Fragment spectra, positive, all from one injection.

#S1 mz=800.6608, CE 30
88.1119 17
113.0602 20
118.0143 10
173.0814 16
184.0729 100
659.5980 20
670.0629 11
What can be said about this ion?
By mass alone: 173.0814 C9H9N4+, 88.1119 C5H14N+. No confident formula. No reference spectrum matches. The spectrum may be mixed. Retention time: 17.7 min.

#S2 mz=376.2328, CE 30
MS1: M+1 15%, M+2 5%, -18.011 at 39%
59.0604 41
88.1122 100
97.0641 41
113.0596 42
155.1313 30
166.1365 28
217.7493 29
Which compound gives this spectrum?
Tentative composition C18H34NO7+. This scan alone may not settle the call. Estimated probability 0.83. Retention time: 17.7 min.
Peak formulas, by exact mass: 88.1122 = C5H14N+; 97.0641 = C6H9O+; 113.0596 = C6H9O2+

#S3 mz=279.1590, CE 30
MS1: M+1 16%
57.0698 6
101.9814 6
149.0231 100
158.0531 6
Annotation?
C16H23O4+; most likely C16H22O4 as [M+H]+. No structure assigned. Likely class: Benzene and substituted derivatives. Estimated probability 0.73. Retention time: 17.7 min.
Structure candidates for C16H22O4 [M+H]+, most likely first: 0.26 Dibutyl phthalate, CCCCOC(=O)c1ccccc1C(=O)OCCCC; 0.16 Diisobutyl phthalate, CC(C)COC(=O)c1ccccc1C(=O)OCC(C)C; 0.03 Octyl hydrogen phthalate, CCCCCCCCOC(=O)c1ccccc1C(=O)O; 0.55 none of these
Peak formulas, by exact mass: 57.0698 = C4H9+; 149.0231 = C8H5O3+ (C8H18O lost)

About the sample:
Species: Caenorhabditis elegans
Mass spectrometer: Thermo Orbitrap ID-X Tribrid
Time: day 1 adult
Medium: NGM plates with OP50, 51 mM NaCl
Method: positive mode lipidomics, C18
Genotype: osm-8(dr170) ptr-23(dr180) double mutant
Material: whole worms (day 1 adults)
Sample: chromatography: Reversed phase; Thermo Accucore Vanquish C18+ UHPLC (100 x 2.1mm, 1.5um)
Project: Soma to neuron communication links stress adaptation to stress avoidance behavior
